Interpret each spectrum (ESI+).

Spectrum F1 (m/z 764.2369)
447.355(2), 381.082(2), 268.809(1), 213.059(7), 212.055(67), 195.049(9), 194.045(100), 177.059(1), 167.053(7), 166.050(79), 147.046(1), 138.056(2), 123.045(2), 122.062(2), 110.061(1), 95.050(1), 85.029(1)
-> Tentative composition C30H42N3O20+. Another ion of the same compound would help confirm this. Elutes at 2.2 min.
Peaks:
  m/z 212.055 C9H10NO5+
  m/z 194.045 C9H8NO4+
  m/z 166.050 C8H8NO3+

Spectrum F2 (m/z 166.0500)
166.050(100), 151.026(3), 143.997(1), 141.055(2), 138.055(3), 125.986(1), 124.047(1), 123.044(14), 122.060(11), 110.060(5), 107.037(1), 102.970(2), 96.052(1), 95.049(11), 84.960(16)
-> Ion formula C8H8NO3+; adduct and structure open. Class: Benzoxazoles. Possibly formed in the source. Elutes at 2.4 min.
Peaks:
  m/z 166.050 precursor
  m/z 151.026 C7H5NO3+•
  m/z 138.055 C7H8NO2+
  m/z 123.044 C7H7O2+
  m/z 122.060 C7H8NO+
  m/z 110.060 C6H8NO+
  m/z 95.049 C6H7O+

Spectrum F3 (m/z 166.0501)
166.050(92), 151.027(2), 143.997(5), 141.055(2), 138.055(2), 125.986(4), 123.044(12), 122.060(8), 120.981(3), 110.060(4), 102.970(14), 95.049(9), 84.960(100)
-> Ion formula C8H8NO3+; adduct and structure open. Possibly formed in the source. Much of the strong signal is not assigned to this ion. Elutes at 2.5 min.

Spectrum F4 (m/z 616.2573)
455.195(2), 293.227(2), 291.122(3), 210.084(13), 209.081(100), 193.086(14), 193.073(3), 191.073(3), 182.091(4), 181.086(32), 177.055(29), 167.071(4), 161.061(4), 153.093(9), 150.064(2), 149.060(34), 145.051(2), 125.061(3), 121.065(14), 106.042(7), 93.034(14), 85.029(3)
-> Tentatively COc1cc(C=CCO)cc(OC)c1OC(CO)C(O)c1cc(OC)c(OC2OC(CO)C(O)C(O)C2O)c(OC)c1 or a related isomer (C28H38O14, [M+NH4]+). Elutes at 2.5 min.
Peaks:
  m/z 209.081 C11H13O4+
  m/z 193.086 C11H13O3+
  m/z 181.086 C10H13O3+
  m/z 177.055 C10H9O3+
  m/z 167.071 C9H11O3+
  m/z 161.061 C10H9O2+
  m/z 149.060 C9H9O2+
  m/z 121.065 C8H9O+
  m/z 93.034 C6H5O+
Structure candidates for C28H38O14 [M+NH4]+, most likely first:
  0.11 COc1cc(C=CCO)cc(OC)c1OC(CO)C(O)c1cc(OC)c(OC2OC(CO)C(O)C(O)C2O)c(OC)c1
  0.09 COc1cc(C(O)C(COC2OC(CO)C(O)C(O)C2O)Oc2c(OC)cc(C=CCO)cc2OC)cc(OC)c1O
  0.04 COc1cc(C(O)C(CO)Oc2c(OC)cc(C=CCOC3OC(CO)C(O)C(O)C3O)cc2OC)cc(OC)c1O
  0.03 COc1cc(C(O)C(COC2C(O)OC(CO)C(O)C2O)Oc2c(OC)cc(C=CCO)cc2OC)cc(OC)c1O
  0.73 not listed

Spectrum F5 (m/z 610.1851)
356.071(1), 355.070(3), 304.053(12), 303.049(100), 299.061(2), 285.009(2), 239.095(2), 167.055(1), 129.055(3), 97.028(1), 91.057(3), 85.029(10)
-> Likely formula C28H32O15 ([M+H]+, ion C28H33O15+). What was isolated is the M+1 isotope of that ion. Elutes at 2.5 min.

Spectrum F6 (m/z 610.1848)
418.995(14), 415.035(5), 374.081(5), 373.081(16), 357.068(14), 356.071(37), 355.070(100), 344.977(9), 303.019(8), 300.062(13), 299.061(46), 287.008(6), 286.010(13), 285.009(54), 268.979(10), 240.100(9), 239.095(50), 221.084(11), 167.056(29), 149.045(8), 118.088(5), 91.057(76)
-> Likely siloxane background ion. Elutes at 2.3 min.

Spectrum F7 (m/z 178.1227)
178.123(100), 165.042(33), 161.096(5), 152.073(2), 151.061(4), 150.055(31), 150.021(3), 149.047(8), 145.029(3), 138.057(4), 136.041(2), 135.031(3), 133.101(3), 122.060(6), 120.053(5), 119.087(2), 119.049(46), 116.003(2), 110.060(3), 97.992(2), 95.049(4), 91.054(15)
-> Likely formula C11H15NO ([M+H]+, ion C11H16NO+). Elutes at 2.4 min.

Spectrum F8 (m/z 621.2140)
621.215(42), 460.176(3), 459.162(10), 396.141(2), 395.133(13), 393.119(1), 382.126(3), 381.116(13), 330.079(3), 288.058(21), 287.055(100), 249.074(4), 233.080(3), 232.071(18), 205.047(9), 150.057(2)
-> Tentatively COc1cc(C=CCO)cc(OC)c1OC(CO)C(O)c1cc(OC)c(OC2OC(CO)C(O)C(O)C2O)c(OC)c1 or a related isomer (C28H38O14, [M+Na]+). Elutes at 2.4 min.
Peaks:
  m/z 621.215 precursor
  m/z 459.162 C22H28NaO9+
  m/z 287.055 C15H11O6+
  m/z 249.074 C11H14NaO5+
  m/z 232.071 C11H13NaO4+•
  m/z 205.047 C9H10NaO4+
Structure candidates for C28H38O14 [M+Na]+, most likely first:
  0.07 COc1cc(C=CCO)cc(OC)c1OC(CO)C(O)c1cc(OC)c(OC2OC(CO)C(O)C(O)C2O)c(OC)c1
  0.05 COc1cc(C(O)C(COC2OC(CO)C(O)C(O)C2O)Oc2c(OC)cc(CC=CO)cc2OC)cc(OC)c1O
  0.88 not listed

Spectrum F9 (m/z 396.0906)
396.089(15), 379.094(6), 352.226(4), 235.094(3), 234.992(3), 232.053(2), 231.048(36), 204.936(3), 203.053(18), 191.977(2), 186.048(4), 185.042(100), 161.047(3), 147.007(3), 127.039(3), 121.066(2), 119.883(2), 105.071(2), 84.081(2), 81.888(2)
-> Likely DIMBOA + O-Hex, COc1ccc2c(c1)OC(OC1OC(CO)C(O)C(O)C1O)C(=O)N2O or a close isomer (C15H19NO10, [M+Na]+). Elutes at 2.3 min.
Peaks:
  m/z 396.089 precursor
  m/z 231.048 C7H12NaO7+
  m/z 203.053 C6H12NaO6+
  m/z 185.042 C6H10NaO5+
Structure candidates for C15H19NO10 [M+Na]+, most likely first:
  0.83 DIMBOA + O-Hex, COc1ccc2c(c1)OC(OC1OC(CO)C(O)C(O)C1O)C(=O)N2O
  0.17 not listed

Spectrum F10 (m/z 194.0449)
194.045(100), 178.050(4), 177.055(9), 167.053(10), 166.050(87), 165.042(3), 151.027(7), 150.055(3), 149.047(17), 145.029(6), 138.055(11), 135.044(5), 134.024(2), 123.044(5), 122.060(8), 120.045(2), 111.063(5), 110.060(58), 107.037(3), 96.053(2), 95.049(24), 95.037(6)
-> Ion formula C9H8NO4+; adduct and structure open. Elutes at 2.1 min.
Peaks:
  m/z 194.045 precursor
  m/z 166.050 C8H8NO3+
  m/z 149.047 C8H7NO2+•
  m/z 138.055 C7H8NO2+
  m/z 135.044 C8H7O2+
  m/z 123.044 C7H7O2+
  m/z 122.060 C7H8NO+
  m/z 110.060 C6H8NO+
  m/z 95.049 C6H7O+
Structure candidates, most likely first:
  0.30 DIMBOA, COc1ccc2c(c1)OC(O)C(=O)N2O as [M+H-H2O]+
  0.05 COc1ccc2c(c1)N(O)C(=O)C2=O as [M+H]+
  0.65 not listed

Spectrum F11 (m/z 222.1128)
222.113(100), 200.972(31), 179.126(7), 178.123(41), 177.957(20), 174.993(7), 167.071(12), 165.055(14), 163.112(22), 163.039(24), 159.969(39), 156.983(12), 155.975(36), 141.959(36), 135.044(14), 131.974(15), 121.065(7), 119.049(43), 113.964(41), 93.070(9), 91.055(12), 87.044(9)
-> Tentative composition C12H16NO3+. Elutes at 2.5 min.

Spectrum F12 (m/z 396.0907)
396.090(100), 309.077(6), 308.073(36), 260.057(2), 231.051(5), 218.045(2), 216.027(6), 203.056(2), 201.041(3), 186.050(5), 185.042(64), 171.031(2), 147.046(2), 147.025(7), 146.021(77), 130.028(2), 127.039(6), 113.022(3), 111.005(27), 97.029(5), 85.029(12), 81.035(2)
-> Tentative composition C15H19NNaO10+. Elutes at 2.4 min.
Peaks:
  m/z 396.090 precursor
  m/z 308.073 C12H15NNaO7+
  m/z 231.051 C9H11O7+
  m/z 216.027 C9H7NNaO4+
  m/z 185.042 C6H10NaO5+
  m/z 146.021 C6H5NNaO2+
  m/z 127.039 C6H7O3+
  m/z 111.005 C3H4NaO3+
  m/z 97.029 C5H5O2+
  m/z 85.029 C4H5O2+
Structure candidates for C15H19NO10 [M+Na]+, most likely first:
  0.17 DIMBOA + O-Hex, COc1ccc2c(c1)OC(OC1OC(CO)C(O)C(O)C1O)C(=O)N2O
  0.83 not listed

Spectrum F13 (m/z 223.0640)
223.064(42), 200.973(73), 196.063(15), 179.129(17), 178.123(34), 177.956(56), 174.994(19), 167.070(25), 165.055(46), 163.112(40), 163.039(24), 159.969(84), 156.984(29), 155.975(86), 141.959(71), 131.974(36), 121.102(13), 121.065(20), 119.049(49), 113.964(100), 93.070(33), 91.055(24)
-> Fragments with one fitting formula: 93.070 C7H9+, 91.055 C7H7+. Elutes at 2.5 min.

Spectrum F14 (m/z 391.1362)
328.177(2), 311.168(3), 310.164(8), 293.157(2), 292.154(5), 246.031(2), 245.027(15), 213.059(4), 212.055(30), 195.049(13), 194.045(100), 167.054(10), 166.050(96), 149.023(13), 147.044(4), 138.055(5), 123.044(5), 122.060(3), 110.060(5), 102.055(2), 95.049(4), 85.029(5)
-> Likely DIMBOA + O-Hex, COc1ccc2c(c1)OC(OC1OC(CO)C(O)C(O)C1O)C(=O)N2O or a close isomer (C15H19NO10, [M+NH4]+). Class: Organooxygen compounds. Elutes at 2.3 min.
Peaks:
  m/z 245.027 C4H9N2O10+
  m/z 212.055 C9H10NO5+
  m/z 194.045 C9H8NO4+
  m/z 166.050 C8H8NO3+
  m/z 149.023 C8H5O3+
  m/z 138.055 C7H8NO2+
  m/z 123.044 C7H7O2+
  m/z 110.060 C6H8NO+
  m/z 85.029 C4H5O2+
Structure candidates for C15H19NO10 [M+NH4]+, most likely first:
  0.89 DIMBOA + O-Hex, COc1ccc2c(c1)OC(OC1OC(CO)C(O)C(O)C1O)C(=O)N2O
  0.11 not listed

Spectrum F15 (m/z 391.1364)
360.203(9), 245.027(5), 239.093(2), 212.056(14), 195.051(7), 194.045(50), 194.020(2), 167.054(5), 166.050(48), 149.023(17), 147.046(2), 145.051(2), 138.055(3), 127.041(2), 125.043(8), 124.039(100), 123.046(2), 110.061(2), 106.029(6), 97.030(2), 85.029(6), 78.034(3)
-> Likely DIMBOA + O-Hex, COc1ccc2c(c1)OC(OC1OC(CO)C(O)C(O)C1O)C(=O)N2O or a close isomer (C15H19NO10, [M+NH4]+). This scan alone may not settle the call. Elutes at 2.4 min.
Peaks:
  m/z 212.056 C9H10NO5+
  m/z 194.045 C9H8NO4+
  m/z 166.050 C8H8NO3+
  m/z 149.023 C8H5O3+
  m/z 124.039 C6H6NO2+
  m/z 106.029 C6H4NO+
  m/z 85.029 C4H5O2+
Structure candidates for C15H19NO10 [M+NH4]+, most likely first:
  0.77 DIMBOA + O-Hex, COc1ccc2c(c1)OC(OC1OC(CO)C(O)C(O)C1O)C(=O)N2O
  0.23 not listed

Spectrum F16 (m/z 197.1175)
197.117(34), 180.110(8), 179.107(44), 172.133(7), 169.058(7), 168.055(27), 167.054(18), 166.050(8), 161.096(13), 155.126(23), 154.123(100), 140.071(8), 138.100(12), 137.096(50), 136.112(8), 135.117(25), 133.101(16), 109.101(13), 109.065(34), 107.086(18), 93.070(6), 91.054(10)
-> Likely formula C11H16O3 ([M+H]+, ion C11H17O3+). Elutes at 2.4 min.
Peaks:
  m/z 197.117 precursor
  m/z 179.107 C11H15O2+
  m/z 161.096 C11H13O+
  m/z 137.096 C9H13O+
  m/z 135.117 C10H15+
  m/z 133.101 C10H13+
  m/z 109.101 C8H13+
  m/z 109.065 C7H9O+
  m/z 107.086 C8H11+
  m/z 93.070 C7H9+
  m/z 91.054 C7H7+
Structure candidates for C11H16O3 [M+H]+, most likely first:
  0.35 Loliolide, CC1(C)CC(O)CC2(C)OC(=O)C=C12
  0.03 3-Oxo-2(R)-(2Z)2-penten-1(R)-yl-cyclopentaneacetic acid, CC=CCC1CC(=O)CC1CC(=O)O
  0.62 not listed

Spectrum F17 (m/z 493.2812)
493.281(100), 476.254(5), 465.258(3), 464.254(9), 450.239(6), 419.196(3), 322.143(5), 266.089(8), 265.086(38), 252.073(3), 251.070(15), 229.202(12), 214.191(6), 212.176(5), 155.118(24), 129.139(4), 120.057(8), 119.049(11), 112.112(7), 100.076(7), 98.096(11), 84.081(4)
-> Tentatively O=C1C2c3cc(ccc3OC2c2ccc(O)cc2)C2CC(O)=NCCCN1CCCCNCCCN2 or a related isomer (C28H36N4O4, [M+H]+). Elutes at 2.3 min.
Peaks:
  m/z 493.281 precursor
  m/z 476.254 C28H34N3O4+
  m/z 464.254 C27H34N3O4+
  m/z 450.239 C26H32N3O4+
  m/z 419.196 C25H27N2O4+
  m/z 322.143 C20H20NO3+
  m/z 265.086 C17H13O3+
  m/z 251.070 C16H11O3+
  m/z 229.202 C11H25N4O+
  m/z 214.191 C11H24N3O+
  m/z 212.176 C11H22N3O+
  m/z 155.118 C8H15N2O+
  m/z 129.139 C7H17N2+
  m/z 120.057 C8H8O+•
  m/z 119.049 C8H7O+
  m/z 112.112 C7H14N+
  m/z 100.076 C5H10NO+
  m/z 98.096 C6H12N+
  m/z 84.081 C5H10N+
Structure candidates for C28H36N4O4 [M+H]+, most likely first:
  0.35 O=C1C2c3cc(ccc3OC2c2ccc(O)cc2)C2CC(O)=NCCCN1CCCCNCCCN2
  0.12 O=C1CC2NCCCNCCCCN(CCCN1)C(=O)C=Cc1ccc(O)c(c1)Oc1ccc2cc1
  0.11 O=C1CC2NCCCNCCCCN(CCCN1)C(=O)C1c3c(cccc32)OC1c1ccc(O)cc1
  0.06 O=C1CC2NCCCCNCCCN(CCCN1)C(=O)C1c3cc2ccc3OC1c1ccc(O)cc1
  0.36 not listed

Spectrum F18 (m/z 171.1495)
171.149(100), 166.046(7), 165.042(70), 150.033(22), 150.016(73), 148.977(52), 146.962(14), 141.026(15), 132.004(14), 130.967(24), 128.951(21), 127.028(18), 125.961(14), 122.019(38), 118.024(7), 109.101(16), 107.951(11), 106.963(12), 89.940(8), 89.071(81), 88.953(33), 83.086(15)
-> Tentative composition C9H19N2O+. This spectrum alone may not be enough to confirm it. Much of the strong signal is not assigned to this ion. Elutes at 2.6 min.

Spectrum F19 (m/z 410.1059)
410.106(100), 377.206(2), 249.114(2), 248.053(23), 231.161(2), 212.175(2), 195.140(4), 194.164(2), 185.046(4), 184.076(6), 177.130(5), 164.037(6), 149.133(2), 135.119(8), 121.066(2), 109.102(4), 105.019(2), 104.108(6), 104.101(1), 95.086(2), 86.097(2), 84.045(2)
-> Likely formula C16H21NO10 ([M+Na]+, ion C16H21NNaO10+). This scan alone may not settle the call. Elutes at 2.3 min.
Peaks:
  m/z 410.106 precursor
  m/z 249.114 C14H17O4+
  m/z 248.053 C10H11NNaO5+
  m/z 185.046 C8H9O5+
  m/z 184.076 C12H10NO+
  m/z 149.133 C11H17+
  m/z 105.019 C3H5O4+
  m/z 104.108 C5H14NO+
  m/z 95.086 C7H11+
  m/z 86.097 C5H12N+
  m/z 84.045 C4H6NO+

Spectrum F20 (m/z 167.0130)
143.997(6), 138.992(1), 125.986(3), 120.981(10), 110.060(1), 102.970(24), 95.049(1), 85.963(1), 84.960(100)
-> Reads as calcium adduct ion (CaC5H7N2O2+). Elutes at 2.6 min.

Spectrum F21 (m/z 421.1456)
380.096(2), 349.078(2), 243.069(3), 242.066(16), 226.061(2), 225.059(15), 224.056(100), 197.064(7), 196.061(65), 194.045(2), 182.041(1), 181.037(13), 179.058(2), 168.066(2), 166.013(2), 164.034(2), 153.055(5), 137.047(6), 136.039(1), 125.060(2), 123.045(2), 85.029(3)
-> Likely COc1ccc2c(c1OC)OC(OC1OC(CO)C(O)C(O)C1O)C(=O)N2O or a close isomer (C16H21NO11, [M+NH4]+). Elutes at 2.2 min.
Peaks:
  m/z 242.066 C10H12NO6+
  m/z 224.056 C10H10NO5+
  m/z 196.061 C9H10NO4+
  m/z 181.037 C8H7NO4+•
  m/z 153.055 C8H9O3+
Structure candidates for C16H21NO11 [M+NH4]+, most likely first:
  0.72 COc1ccc2c(c1OC)OC(OC1OC(CO)C(O)C(O)C1O)C(=O)N2O
  0.28 not listed

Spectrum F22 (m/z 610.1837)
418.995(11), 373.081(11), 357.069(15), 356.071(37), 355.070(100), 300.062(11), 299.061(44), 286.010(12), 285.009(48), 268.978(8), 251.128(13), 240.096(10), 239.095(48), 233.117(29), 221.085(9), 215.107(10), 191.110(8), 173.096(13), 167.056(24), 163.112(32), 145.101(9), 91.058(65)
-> Likely siloxane background ion. Elutes at 2.4 min.

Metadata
Species: Zea mays with Bacillus subtilis
MS platform: Q-Exactive
Study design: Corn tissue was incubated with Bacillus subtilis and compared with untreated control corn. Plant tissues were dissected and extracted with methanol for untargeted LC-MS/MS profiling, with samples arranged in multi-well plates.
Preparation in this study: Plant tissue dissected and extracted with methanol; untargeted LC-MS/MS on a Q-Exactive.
Material: corn plant tissue
Extract: methanol
Treatment: Bacillus subtilis inoculation
Title: Corn-Bacillus Interaction V
Tags: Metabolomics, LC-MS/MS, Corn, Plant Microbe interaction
